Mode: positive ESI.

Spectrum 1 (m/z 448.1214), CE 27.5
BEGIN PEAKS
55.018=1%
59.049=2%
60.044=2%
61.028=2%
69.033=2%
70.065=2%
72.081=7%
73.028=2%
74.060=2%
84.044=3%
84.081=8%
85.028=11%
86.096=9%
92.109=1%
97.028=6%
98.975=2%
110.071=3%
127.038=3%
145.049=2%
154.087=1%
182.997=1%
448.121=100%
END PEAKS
Fragments with one fitting formula: 110.071 C5H8N3+, 97.028 C5H5O2+, 86.096 C5H12N+, 85.028 C4H5O2+, 84.081 C5H10N+, 84.044 C4H6NO+, 74.060 C3H8NO+, 73.028 C3H5O2+, 72.081 C4H10N+, 70.065 C4H8N+, 69.033 C4H5O+, 61.028 C2H5O2+, 60.044 C2H6NO+, 59.049 C3H7O+, 55.018 C3H3O+. Commonly read as 110.071 (histidine immonium), 86.096 (leucine or isoleucine immonium), 84.081 (lysine or pipecolate immonium), though other structures fit.

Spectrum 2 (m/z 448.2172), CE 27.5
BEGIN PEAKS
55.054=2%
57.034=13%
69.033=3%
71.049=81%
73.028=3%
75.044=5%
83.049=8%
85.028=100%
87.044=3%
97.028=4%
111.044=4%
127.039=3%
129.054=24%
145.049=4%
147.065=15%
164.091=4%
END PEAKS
Tentatively CC1OC(OC2C(O)C(CO)OC(OCCc3ccccc3)C2O)C(O)C(O)C1O or a related isomer (C20H30O10, [M+NH4]+).
Peaks:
  164.091 C6H14NO4+
  147.065 C6H11O4+
  129.054 C6H9O3+
  111.044 C6H7O2+
  97.028 C5H5O2+
  85.028 C4H5O2+
  83.049 C5H7O+
  75.044 C3H7O2+
  71.049 C4H7O+
  57.034 C3H5O+
Candidates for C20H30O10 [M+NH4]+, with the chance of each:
  2-Phenylethyl D-rutinoside, CC1OC(OCC2OC(OCCc3ccccc3)C(O)C(O)C2O)C(O)C(O)C1O (30%)
  CC1OC(OC2C(O)C(CO)OC(OCCc3ccccc3)C2O)C(O)C(O)C1O (5%)
  CC1OC(OC2C(OCCc3ccccc3)OC(CO)C(O)C2O)C(O)C(O)C1O (4%)
  other (61%)

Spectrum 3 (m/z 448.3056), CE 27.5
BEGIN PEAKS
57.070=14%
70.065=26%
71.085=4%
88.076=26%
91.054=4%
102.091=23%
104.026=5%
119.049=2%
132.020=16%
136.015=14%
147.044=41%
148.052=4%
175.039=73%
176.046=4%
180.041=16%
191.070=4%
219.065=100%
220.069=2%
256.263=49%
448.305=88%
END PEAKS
Ion formula probably C26H42NO5+.
Peaks:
  448.305 precursor
  256.263 C16H34NO+
  219.065 C12H11O4+
  191.070 C11H11O3+
  180.041 C9H8O4+•
  175.039 C10H7O3+
  147.044 C9H7O2+
  136.015 C7H4O3+•
  102.091 C5H12NO+
  91.054 C7H7+
  88.076 C4H10NO+
  70.065 C4H8N+
  57.070 C4H9+

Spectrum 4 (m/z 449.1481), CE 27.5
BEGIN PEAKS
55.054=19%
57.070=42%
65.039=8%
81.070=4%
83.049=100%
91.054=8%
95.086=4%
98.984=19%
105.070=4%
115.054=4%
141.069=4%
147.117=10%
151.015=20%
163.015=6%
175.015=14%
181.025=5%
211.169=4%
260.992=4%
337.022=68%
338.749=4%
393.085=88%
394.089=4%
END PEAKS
[M+H]+ of C19H30O8P2; best candidate, uncertain: CC(C)(C)c1ccc(OP2(=O)OCC3(COP(=O)(O)OC3)CO2)c(C(C)(C)C)c1.
Peaks:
  393.085 C15H23O8P2+
  337.022 C11H15O8P2+
  260.992 C5H11O8P2+
  211.169 C13H23O2+
  181.025 C5H10O5P+
  175.015 C6H8O4P+
  163.015 C5H8O4P+
  151.015 C4H8O4P+
  147.117 C11H15+
  141.069 C11H9+
  98.984 H4O4P+
  91.054 C7H7+
  83.049 C5H7O+
  65.039 C5H5+
  57.070 C4H9+
  55.054 C4H7+
Candidates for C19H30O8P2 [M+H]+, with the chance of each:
  CC(C)(C)c1ccc(OP2(=O)OCC3(COP(=O)(O)OC3)CO2)c(C(C)(C)C)c1 (54%)
  other (46%)

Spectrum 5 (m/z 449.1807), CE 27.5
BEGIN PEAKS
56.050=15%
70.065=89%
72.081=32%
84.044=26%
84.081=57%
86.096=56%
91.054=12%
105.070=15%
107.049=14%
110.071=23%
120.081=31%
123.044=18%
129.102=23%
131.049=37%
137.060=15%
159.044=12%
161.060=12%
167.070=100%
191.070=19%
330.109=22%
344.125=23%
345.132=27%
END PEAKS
Fragments with one fitting formula: 129.102 C6H13N2O+, 123.044 C7H7O2+, 120.081 C8H10N+, 110.071 C5H8N3+, 107.049 C7H7O+, 105.070 C8H9+, 91.054 C7H7+, 86.096 C5H12N+, 84.081 C5H10N+, 84.044 C4H6NO+, 72.081 C4H10N+, 70.065 C4H8N+, 56.050 C3H6N+. Commonly read as 120.081 (phenylalanine immonium), 110.071 (histidine immonium), 86.096 (leucine or isoleucine immonium), though other structures fit.

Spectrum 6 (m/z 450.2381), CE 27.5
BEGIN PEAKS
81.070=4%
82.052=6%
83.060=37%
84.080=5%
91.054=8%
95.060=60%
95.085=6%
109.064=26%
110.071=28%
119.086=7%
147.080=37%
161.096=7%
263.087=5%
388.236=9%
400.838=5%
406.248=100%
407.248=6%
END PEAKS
Ion formula probably C26H32N3O4+.
Peaks:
  406.248 C25H32N3O2+
  388.236 C25H30N3O+
  161.096 C11H13O+
  147.080 C10H11O+
  119.086 C9H11+
  110.071 C5H8N3+
  95.085 C7H11+
  95.060 C5H7N2+
  91.054 C7H7+
  84.080 C5H10N+
  83.060 C4H7N2+
  81.070 C6H9+

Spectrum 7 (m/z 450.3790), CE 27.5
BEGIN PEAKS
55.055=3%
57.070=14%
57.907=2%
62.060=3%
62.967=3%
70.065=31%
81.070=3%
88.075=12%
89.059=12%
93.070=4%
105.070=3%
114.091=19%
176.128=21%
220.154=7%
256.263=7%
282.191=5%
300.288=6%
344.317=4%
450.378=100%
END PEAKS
Tentatively CCCCCCCCCCCCN(CCOCCOCCO)CCOCCOCCO or a related isomer (C24H51NO6, [M+H]+).
Peaks:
  450.378 precursor
  300.288 C18H38NO2+
  282.191 C12H28NO6+
  256.263 C16H34NO+
  220.154 C10H22NO4+
  176.128 C8H18NO3+
  114.091 C6H12NO+
  105.070 C8H9+
  93.070 C7H9+
  88.075 C4H10NO+
  81.070 C6H9+
  70.065 C4H8N+
  62.060 C2H8NO+
  57.070 C4H9+
  55.055 C4H7+
Candidates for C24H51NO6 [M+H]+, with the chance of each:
  CCCCCCCCCCCCN(CCOCCOCCO)CCOCCOCCO (21%)
  other (79%)

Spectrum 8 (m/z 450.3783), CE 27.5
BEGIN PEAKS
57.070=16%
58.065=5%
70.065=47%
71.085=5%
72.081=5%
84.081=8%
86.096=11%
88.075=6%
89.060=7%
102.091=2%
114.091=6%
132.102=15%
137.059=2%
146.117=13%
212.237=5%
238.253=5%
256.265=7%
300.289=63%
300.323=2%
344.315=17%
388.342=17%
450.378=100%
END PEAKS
Tentatively CCCCCCCCCCCCN(CCOCCOCCO)CCOCCOCCO or a related isomer (C24H51NO6, [M+H]+).
Peaks:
  450.378 precursor
  388.342 C22H46NO4+
  344.315 C20H42NO3+
  300.289 C18H38NO2+
  238.253 C16H32N+
  212.237 C14H30N+
  146.117 C7H16NO2+
  132.102 C6H14NO2+
  114.091 C6H12NO+
  88.075 C4H10NO+
  86.096 C5H12N+
  84.081 C5H10N+
  72.081 C4H10N+
  71.085 C5H11+
  70.065 C4H8N+
  58.065 C3H8N+
  57.070 C4H9+
Candidates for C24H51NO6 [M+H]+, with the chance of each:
  CCCCCCCCCCCCN(CCOCCOCCO)CCOCCOCCO (40%)
  CCCCCCCCCCCCN(CCOCCO)CCOCCOCCOCCO (in silico) (4%)
  other (56%)

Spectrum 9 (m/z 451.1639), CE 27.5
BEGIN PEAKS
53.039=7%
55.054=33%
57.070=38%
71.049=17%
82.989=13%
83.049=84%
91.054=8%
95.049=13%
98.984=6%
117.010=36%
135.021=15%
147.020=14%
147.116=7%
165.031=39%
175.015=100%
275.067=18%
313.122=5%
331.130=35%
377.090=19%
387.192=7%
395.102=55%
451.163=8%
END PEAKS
Ion formula probably C19H33O8P2+.
Peaks:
  451.163 precursor
  395.102 C15H25O8P2+
  377.090 C15H23O7P2+
  175.015 C6H8O4P+
  165.031 C5H10O4P+
  147.116 C11H15+
  147.020 C5H8O3P+
  135.021 C4H8O3P+
  98.984 H4O4P+
  95.049 C6H7O+
  91.054 C7H7+
  83.049 C5H7O+
  82.989 H4O3P+
  71.049 C4H7O+
  57.070 C4H9+
  55.054 C4H7+
  53.039 C4H5+

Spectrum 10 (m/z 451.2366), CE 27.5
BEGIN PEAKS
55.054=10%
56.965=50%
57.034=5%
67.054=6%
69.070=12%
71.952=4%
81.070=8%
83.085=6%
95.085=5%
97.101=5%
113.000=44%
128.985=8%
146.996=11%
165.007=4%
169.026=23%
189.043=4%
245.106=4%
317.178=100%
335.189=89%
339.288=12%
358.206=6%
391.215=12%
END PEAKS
Mass differences fit C2H4O2 to 391.215. Fragments with one fitting formula: 97.101 C7H13+, 95.085 C7H11+, 83.085 C6H11+, 81.070 C6H9+, 69.070 C5H9+, 67.054 C5H7+, 57.034 C3H5O+, 55.054 C4H7+.

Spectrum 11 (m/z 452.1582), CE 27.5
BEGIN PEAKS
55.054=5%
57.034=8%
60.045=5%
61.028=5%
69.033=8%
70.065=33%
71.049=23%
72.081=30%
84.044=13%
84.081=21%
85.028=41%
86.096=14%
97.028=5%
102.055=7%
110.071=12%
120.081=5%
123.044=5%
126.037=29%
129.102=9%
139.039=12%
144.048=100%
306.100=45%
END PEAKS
Likely formula C18H29NO10S ([M+H]+, ion C18H30NO10S+).
Peaks:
  306.100 C12H20NO6S+
  144.048 C6H10NOS+
  139.039 C7H7O3+
  126.037 C6H8NS+
  123.044 C7H7O2+
  120.081 C8H10N+
  102.055 C4H8NO2+
  97.028 C5H5O2+
  86.096 C5H12N+
  85.028 C4H5O2+
  84.081 C5H10N+
  84.044 C4H6NO+
  72.081 C4H10N+
  71.049 C4H7O+
  70.065 C4H8N+
  69.033 C4H5O+
  61.028 C2H5O2+
  60.045 C2H6NO+
  57.034 C3H5O+
  55.054 C4H7+

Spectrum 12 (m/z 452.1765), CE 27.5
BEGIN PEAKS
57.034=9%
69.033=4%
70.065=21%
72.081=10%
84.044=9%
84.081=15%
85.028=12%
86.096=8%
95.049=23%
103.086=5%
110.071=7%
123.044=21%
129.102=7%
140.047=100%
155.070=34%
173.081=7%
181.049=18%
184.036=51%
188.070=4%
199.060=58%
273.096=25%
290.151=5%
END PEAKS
Ion formula probably C18H30NO12+.
Peaks:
  273.096 C12H17O7+
  199.060 C9H11O5+
  188.070 C11H10NO2+
  184.036 C8H8O5+•
  181.049 C9H9O4+
  173.081 C8H13O4+
  155.070 C8H11O3+
  140.047 C7H8O3+•
  123.044 C7H7O2+
  95.049 C6H7O+
  85.028 C4H5O2+
  57.034 C3H5O+

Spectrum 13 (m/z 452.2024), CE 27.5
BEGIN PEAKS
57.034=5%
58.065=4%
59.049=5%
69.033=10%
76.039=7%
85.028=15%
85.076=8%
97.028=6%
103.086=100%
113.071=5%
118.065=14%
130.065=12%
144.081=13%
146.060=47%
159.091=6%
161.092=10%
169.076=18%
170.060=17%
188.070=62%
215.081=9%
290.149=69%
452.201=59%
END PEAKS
Formula candidates: C21H30N3O8+ 0.67. Top candidate: [M+H]+ of C21H29N3O8. Under C21H30N3O8+: fragment formulas: 290.149 C15H20N3O3+, 215.081 C12H11N2O2+, 188.070 C11H10NO2+, 170.060 C11H8NO+, 169.076 C11H9N2+, 161.092 C6H13N2O3+, 159.091 C10H11N2+, 146.060 C9H8NO+, 144.081 C10H10N+, 130.065 C9H8N+, 118.065 C8H8N+, 113.071 C5H9N2O+, 103.086 C4H11N2O+, 97.028 C5H5O2+, 85.076 C4H9N2+, 85.028 C4H5O2+, 76.039 C2H6NO2+, 69.033 C4H5O+, 59.049 C3H7O+, 58.065 C3H8N+, 57.034 C3H5O+. Mass differences fit C6H10O5 to 290.149.

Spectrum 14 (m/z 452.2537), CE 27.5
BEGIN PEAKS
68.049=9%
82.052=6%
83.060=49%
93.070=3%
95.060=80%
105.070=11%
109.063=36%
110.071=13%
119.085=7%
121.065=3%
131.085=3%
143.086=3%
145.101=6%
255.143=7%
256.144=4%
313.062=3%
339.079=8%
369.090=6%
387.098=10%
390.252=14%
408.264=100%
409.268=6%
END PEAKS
Likely formula C26H33N3O4 ([M+H]+, ion C26H34N3O4+).
Peaks:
  408.264 C25H34N3O2+
  145.101 C11H13+
  119.085 C9H11+
  110.071 C5H8N3+
  109.063 C5H7N3+•
  105.070 C8H9+
  95.060 C5H7N2+
  83.060 C4H7N2+
  68.049 C4H6N+

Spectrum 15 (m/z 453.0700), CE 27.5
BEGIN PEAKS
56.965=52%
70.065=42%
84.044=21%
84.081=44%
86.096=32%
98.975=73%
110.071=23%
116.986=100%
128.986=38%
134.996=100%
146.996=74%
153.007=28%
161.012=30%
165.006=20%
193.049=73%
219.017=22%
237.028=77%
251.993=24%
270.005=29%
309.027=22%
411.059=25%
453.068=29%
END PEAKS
Mass differences fit C2H2O to 411.059. Fragments with one fitting formula: 110.071 C5H8N3+, 86.096 C5H12N+, 84.081 C5H10N+, 84.044 C4H6NO+, 70.065 C4H8N+. Commonly read as 110.071 (histidine immonium), 86.096 (leucine or isoleucine immonium), 84.081 (lysine or pipecolate immonium), though other structures fit.

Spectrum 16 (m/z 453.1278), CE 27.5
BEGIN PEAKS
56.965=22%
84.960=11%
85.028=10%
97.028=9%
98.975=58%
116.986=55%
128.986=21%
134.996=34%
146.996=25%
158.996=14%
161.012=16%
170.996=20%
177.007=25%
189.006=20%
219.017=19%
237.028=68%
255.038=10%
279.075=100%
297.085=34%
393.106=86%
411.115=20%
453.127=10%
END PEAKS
Reads as calcium adduct ion (CaC16H29O12+).

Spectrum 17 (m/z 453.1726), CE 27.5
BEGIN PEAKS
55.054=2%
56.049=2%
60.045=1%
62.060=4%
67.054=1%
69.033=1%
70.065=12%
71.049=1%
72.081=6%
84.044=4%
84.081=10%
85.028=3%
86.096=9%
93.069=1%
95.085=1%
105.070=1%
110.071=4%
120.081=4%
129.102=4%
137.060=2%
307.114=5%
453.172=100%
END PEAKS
Formula candidates: C18H25N6O8+ 0.38. Mass differences fit C6H10O4 to 307.114. Fragments with one fitting formula: 129.102 C6H13N2O+, 120.081 C8H10N+, 110.071 C5H8N3+, 105.070 C8H9+, 95.085 C7H11+, 93.069 C7H9+, 86.096 C5H12N+, 85.028 C4H5O2+, 84.081 C5H10N+, 84.044 C4H6NO+, 72.081 C4H10N+, 71.049 C4H7O+, 70.065 C4H8N+, 69.033 C4H5O+, 67.054 C5H7+, 62.060 C2H8NO+, 60.045 C2H6NO+, 56.049 C3H6N+, 55.054 C4H7+. Commonly read as 120.081 (phenylalanine immonium), 110.071 (histidine immonium), 86.096 (leucine or isoleucine immonium), though other structures fit.

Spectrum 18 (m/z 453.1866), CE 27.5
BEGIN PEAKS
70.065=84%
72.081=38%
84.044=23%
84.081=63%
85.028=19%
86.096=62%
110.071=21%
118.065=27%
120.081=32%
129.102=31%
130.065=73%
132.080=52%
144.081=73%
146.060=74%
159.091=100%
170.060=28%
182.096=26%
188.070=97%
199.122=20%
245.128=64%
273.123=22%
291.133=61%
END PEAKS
Ion formula probably C21H29N2O9+.
Peaks:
  291.133 C15H19N2O4+
  273.123 C15H17N2O3+
  245.128 C14H17N2O2+
  199.122 C13H15N2+
  188.070 C11H10NO2+
  182.096 C13H12N+
  170.060 C11H8NO+
  159.091 C10H11N2+
  146.060 C9H8NO+
  144.081 C10H10N+
  132.080 C9H10N+
  130.065 C9H8N+
  129.102 C6H13N2O+
  120.081 C8H10N+
  118.065 C8H8N+
  86.096 C5H12N+
  85.028 C4H5O2+
  84.081 C5H10N+
  84.044 C4H6NO+
  72.081 C4H10N+
  70.065 C4H8N+

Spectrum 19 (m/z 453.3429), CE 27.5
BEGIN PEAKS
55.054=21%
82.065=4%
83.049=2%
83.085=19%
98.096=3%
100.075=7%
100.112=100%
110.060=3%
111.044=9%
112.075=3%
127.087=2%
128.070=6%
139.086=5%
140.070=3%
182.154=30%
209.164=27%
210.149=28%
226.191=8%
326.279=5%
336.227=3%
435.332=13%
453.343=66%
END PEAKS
[M+H]+ of C24H44N4O4; best candidate, uncertain: O=C1CCCCC(=O)NCCCCCCNC(=O)CCCCC(=O)NCCCCCCN1.
Peaks:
  453.343 precursor
  435.332 C24H43N4O3+
  326.279 C18H36N3O2+
  226.191 C12H24N3O+
  210.149 C12H20NO2+
  209.164 C12H21N2O+
  182.154 C11H20NO+
  139.086 C7H11N2O+
  128.070 C6H10NO2+
  111.044 C6H7O2+
  100.112 C6H14N+
  100.075 C5H10NO+
  83.085 C6H11+
  82.065 C5H8N+
  55.054 C4H7+
Candidates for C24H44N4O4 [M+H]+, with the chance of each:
  O=C1CCCCC(=O)NCCCCCCNC(=O)CCCCC(=O)NCCCCCCN1 (64%)
  O=C1CCCCCNC(=O)CCCCCNC(=O)CCCCCNC(=O)CCCCCN1 (3%)
  other (33%)

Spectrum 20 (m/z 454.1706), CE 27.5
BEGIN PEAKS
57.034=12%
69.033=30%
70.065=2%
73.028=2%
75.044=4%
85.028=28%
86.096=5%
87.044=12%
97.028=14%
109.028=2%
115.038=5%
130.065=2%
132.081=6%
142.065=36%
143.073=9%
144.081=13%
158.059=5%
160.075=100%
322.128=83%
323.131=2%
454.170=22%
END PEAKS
Likely formula C21H27NO10 ([M+H]+, ion C21H28NO10+).
Peaks:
  454.170 precursor
  322.128 C16H20NO6+
  160.075 C10H10NO+
  158.059 C10H8NO+
  144.081 C10H10N+
  142.065 C10H8N+
  132.081 C9H10N+
  115.038 C5H7O3+
  97.028 C5H5O2+
  87.044 C4H7O2+
  86.096 C5H12N+
  85.028 C4H5O2+
  75.044 C3H7O2+
  69.033 C4H5O+
  57.034 C3H5O+

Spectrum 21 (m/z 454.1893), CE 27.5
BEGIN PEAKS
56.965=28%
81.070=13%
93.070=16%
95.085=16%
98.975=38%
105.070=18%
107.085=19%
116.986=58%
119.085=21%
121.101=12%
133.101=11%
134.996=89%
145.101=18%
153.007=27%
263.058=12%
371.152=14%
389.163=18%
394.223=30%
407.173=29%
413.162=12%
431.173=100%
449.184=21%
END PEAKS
Fragments with one fitting formula: 145.101 C11H13+, 133.101 C10H13+, 121.101 C9H13+, 119.085 C9H11+, 107.085 C8H11+, 105.070 C8H9+, 95.085 C7H11+, 93.070 C7H9+, 81.070 C6H9+.

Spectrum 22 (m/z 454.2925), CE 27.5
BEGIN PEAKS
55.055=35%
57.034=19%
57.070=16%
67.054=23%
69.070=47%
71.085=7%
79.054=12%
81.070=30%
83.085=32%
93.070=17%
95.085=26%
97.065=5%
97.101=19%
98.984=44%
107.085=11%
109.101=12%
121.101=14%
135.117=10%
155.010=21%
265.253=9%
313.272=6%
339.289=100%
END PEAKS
Ion formula C21H45NO7P+; adduct and structure open.
Peaks:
  313.272 C19H37O3+
  265.253 C18H33O+
  155.010 C3H8O5P+
  135.117 C10H15+
  121.101 C9H13+
  109.101 C8H13+
  107.085 C8H11+
  98.984 H4O4P+
  97.101 C7H13+
  97.065 C6H9O+
  95.085 C7H11+
  93.070 C7H9+
  83.085 C6H11+
  81.070 C6H9+
  79.054 C6H7+
  71.085 C5H11+
  69.070 C5H9+
  67.054 C5H7+
  57.070 C4H9+
  57.034 C3H5O+
  55.055 C4H7+

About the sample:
Organism listed for the study: Manihot esculenta
Instrument: Q Exactive
Study: Reference metabolome of Manihot esculenta, several tissues, redundant spectra removed
